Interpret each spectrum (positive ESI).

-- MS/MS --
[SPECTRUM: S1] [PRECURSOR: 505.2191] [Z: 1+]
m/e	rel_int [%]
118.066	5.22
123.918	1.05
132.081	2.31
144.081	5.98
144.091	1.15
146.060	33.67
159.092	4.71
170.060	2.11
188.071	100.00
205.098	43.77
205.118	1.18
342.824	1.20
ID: Low-mass fragments fit 144.081 C10H10N+, 118.066 C8H8N+. Formula candidates: C25H33N2O9+ (score 0.39, explains 88%); C26H37N2O4S2+ (score 0.16, explains 88%). It comes off at 0.8 min.

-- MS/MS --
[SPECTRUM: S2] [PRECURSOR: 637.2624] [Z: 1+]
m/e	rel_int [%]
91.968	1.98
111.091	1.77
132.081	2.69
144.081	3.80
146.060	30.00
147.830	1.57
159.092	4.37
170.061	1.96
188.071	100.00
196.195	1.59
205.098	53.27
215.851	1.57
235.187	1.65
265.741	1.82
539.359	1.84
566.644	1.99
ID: Formula candidates: C30H41N2O13+ (score 0.12, explains 78%). It comes off at 0.8 min.

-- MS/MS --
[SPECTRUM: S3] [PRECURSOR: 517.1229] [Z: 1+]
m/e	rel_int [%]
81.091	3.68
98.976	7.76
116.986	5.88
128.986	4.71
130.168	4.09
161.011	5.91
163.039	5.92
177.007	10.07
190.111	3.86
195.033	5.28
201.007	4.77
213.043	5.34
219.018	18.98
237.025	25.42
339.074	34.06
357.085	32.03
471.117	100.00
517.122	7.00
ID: Mass differences fit CH2O2 to 471.117. Formula candidates: C21H26ClN2O11+ (score 0.18, explains 83%). It comes off at 0.8 min.

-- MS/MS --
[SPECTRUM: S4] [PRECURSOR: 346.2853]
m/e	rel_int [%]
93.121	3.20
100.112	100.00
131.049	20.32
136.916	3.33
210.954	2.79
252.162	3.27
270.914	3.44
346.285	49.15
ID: Ion formula probably C21H36N3O+. (p = 0.82). It comes off at 1.0 min.
Fragment ions: 346.285 C21H36N3O+ precursor; 131.049 C9H7O+; 100.112 C6H14N+

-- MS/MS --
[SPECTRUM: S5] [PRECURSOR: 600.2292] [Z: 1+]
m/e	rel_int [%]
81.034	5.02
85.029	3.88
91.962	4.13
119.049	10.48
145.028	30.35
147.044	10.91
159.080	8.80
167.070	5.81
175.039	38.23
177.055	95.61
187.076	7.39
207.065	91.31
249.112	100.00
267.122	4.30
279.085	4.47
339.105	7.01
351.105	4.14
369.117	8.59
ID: C27H38NO14+; most likely C27H34O14 as [M+NH4]+. No structure assigned. (p = 0.82). It comes off at 1.5 min.
Fragment ions: 267.122 C14H19O5+; 249.112 C14H17O4+; 207.065 C11H11O4+; 187.076 C12H11O2+; 177.055 C10H9O3+; 175.039 C10H7O3+; 167.070 C9H11O3+; 159.080 C11H11O+; 147.044 C9H7O2+; 145.028 C9H5O2+; 119.049 C8H7O+; 81.034 C5H5O+

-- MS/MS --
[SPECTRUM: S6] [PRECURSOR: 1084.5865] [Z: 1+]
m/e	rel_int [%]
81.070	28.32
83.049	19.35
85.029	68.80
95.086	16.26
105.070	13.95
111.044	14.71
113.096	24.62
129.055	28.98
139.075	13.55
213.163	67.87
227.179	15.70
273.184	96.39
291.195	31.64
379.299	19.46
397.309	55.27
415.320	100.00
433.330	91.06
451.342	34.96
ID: C51H90NO23+; most likely C51H86O23 as [M+NH4]+. No structure assigned. It comes off at 2.0 min.

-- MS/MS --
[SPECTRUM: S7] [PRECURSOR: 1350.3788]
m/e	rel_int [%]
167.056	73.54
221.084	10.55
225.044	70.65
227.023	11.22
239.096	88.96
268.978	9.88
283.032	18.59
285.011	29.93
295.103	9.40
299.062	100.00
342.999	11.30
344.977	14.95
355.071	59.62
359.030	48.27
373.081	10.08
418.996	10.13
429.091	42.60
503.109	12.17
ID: Reads as siloxane background ion. (p = 0.95). It comes off at 7.5 min.

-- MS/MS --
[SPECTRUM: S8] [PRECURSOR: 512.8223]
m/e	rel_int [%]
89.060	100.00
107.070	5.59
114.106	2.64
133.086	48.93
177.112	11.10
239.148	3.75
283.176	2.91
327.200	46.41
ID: Low-mass fragments fit 107.070 C4H11O3+, 89.060 C4H9O2+. It comes off at 8.2 min.

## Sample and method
Sample origin: Solanum tuberosum
Mass spectrometer: Orbitrap
Material: tuber skin (periderm)
Extract: methanol with 1% acetic acid
Accession: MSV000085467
